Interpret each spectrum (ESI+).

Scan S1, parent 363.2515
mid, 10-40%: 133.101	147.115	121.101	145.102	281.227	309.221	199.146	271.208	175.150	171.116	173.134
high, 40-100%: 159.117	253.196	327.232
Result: Composition C22H35O4+; not identified further. Retention time: 282 s.

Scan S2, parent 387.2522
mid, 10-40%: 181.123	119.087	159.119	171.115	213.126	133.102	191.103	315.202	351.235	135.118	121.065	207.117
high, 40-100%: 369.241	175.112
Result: Composition C24H35O4+; not identified further. Some main peaks are unassigned, so the spectrum may be mixed. Retention time: 319 s.

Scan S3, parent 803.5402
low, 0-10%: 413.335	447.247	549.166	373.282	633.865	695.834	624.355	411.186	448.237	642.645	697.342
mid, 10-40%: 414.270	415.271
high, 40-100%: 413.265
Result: Ion formula probably C48H76NaO8+. Retention time: 346 s.
Peak formulas, by exact mass: 413.265 = C24H38NaO4+

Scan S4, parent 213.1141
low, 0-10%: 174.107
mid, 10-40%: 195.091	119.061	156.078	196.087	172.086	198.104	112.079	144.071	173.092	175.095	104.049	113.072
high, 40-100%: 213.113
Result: Losses from the precursor: NH3 to 196.087. Low-mass fragments fit 172.086 C10H10N3+, 104.049 C7H6N+. No confident formula. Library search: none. Retention time: 657 s.

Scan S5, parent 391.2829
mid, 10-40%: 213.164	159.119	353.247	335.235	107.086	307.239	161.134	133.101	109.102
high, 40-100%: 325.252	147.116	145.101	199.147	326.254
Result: Likely 12-Ketolithocholic acid, CC(CCC(=O)O)C1CCC2C3CCC4CC(O)CCC4(C)C3CC(=O)C12C or a close isomer (C24H38O4, [M+H]+). Retention time: 360 s.
Ranked candidates for C24H38O4 [M+H]+: 12-Ketolithocholic acid, CC(CCC(=O)O)C1CCC2C3CCC4CC(O)CCC4(C)C3CC(=O)C12C 0.50; 7beta-Hydroxy-12-oxo-5beta-cholan-24-oic Acid, CC(CCC(=O)O)C1CCC2C3C(O)CC4CCCCC4(C)C3CC(=O)C12C 0.04; other 0.46
Peak formulas, by exact mass: 325.252 = C23H33O+; 213.164 = C16H21+; 199.147 = C15H19+; 147.116 = C11H15+; 145.101 = C11H13+; 133.101 = C10H13+; 109.102 = C8H13+; 107.086 = C8H11+

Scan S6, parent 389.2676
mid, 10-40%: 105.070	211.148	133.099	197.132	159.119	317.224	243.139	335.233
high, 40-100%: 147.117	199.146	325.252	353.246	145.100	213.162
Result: Composition C24H37O4+; not identified further. A better scan would help confirm this. Retention time: 362 s.

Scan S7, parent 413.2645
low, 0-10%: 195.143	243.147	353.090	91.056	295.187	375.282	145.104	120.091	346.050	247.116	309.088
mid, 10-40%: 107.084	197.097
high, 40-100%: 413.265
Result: Ion formula probably C24H38NaO4+. A better scan would help confirm this. Retention time: 344 s.

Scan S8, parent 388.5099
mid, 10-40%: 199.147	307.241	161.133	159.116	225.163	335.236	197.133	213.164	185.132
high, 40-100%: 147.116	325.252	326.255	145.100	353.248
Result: Low-mass fragments fit 161.133 C12H17+, 147.116 C11H15+, 145.100 C11H13+. No confident formula. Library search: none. Retention time: 361 s.

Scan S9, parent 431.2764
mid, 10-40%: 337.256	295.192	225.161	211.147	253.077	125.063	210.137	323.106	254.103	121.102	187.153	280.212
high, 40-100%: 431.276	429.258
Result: Ion formula probably C24H40NaO5+. A better scan would help confirm this. Retention time: 302 s.

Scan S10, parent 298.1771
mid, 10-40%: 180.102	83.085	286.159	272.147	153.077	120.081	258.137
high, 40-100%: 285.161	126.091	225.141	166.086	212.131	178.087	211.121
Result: Low-mass fragments fit 120.081 C8H10N+, 83.085 C6H11+. Often a marker: 120.081 (phenylalanine immonium); isomers are possible. No confident formula. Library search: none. Retention time: 264 s.

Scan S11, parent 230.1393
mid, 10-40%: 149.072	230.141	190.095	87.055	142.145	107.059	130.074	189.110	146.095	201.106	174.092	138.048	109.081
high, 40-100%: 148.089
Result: Ion formula probably C12H16N5+. This spectrum alone may not be enough to confirm it. Some main peaks are unassigned, so the spectrum may be mixed. Retention time: 586 s.

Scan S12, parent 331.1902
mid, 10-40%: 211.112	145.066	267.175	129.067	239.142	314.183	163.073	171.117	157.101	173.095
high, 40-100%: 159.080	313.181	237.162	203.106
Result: Likely 15-Hydroxy-7-oxodehydroabietic acid, CC(C)(O)c1ccc2c(c1)C(=O)CC1C(C)(C(=O)O)CCCC21C or a close isomer (C20H26O4, [M+H]+). Retention time: 309 s.

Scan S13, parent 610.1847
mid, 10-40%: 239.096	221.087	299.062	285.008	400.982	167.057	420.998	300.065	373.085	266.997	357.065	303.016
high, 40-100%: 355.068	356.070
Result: Reads as siloxane background ion. A better scan would help confirm this. Retention time: 651 s.

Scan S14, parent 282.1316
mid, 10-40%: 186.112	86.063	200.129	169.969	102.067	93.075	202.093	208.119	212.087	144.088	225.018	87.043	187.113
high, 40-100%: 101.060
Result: Low-mass fragments fit 101.060 C5H9O2+, 87.043 C4H7O2+. No confident formula. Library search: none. Retention time: 245 s.

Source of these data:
Organism or sample type: Rattus norvegicus
Instrument: maXis
Method: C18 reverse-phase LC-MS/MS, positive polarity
Material: feces
Title: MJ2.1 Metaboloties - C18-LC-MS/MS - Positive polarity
